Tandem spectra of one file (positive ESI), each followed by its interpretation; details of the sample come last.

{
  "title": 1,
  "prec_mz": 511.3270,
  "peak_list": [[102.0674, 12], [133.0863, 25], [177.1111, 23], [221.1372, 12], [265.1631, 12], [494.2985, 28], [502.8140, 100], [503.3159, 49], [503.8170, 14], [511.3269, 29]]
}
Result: Precursor loses NH3 to 494.2985.

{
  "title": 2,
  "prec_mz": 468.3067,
  "peak_list": [[110.0712, 12, "C5H8N3+"], [124.0760, 7], [133.0840, 6], [155.0993, 5], [156.0747, 11], [166.0895, 4], [232.1280, 5, "C9H18N3O4+"], [295.2265, 4, "C18H31O3+"], [422.3000, 7, "C23H40N3O4+"], [468.3069, 100, "precursor"]]
}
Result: Tentative composition C24H42N3O6+. Class: Carboxylic acids and derivatives.

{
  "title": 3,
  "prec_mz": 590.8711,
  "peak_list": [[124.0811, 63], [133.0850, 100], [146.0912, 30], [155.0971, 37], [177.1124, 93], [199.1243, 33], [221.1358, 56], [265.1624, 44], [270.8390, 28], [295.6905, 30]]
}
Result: No annotation.

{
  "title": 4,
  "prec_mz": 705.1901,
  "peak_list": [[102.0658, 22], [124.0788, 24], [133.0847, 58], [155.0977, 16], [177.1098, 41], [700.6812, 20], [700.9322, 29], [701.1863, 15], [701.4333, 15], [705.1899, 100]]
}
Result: Fragments with one fitting formula: 102.0658 C3H8N3O+.

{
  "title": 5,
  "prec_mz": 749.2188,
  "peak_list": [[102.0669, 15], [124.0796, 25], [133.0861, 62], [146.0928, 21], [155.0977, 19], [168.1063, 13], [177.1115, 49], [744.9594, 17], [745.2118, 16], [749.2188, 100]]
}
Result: No annotation.

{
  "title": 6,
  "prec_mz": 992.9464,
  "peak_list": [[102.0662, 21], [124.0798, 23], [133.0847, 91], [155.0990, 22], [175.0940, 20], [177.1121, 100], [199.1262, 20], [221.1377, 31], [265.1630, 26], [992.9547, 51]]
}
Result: Unassigned.

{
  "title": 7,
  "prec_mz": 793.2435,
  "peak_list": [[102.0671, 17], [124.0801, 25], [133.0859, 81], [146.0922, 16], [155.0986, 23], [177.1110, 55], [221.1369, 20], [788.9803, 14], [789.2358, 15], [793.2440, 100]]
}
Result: No annotation.

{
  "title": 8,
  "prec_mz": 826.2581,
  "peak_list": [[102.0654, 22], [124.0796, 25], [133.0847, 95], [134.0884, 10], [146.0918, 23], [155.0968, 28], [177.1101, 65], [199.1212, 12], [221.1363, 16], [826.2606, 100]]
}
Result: Fragments with one fitting formula: 102.0654 C3H8N3O+.

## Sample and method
Organism or sample type: Homo sapiens
Instrument: maXis
Study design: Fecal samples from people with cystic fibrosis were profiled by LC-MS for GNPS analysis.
Material: feces
Clinical group: cystic fibrosis
Dataset: CF Fecal study
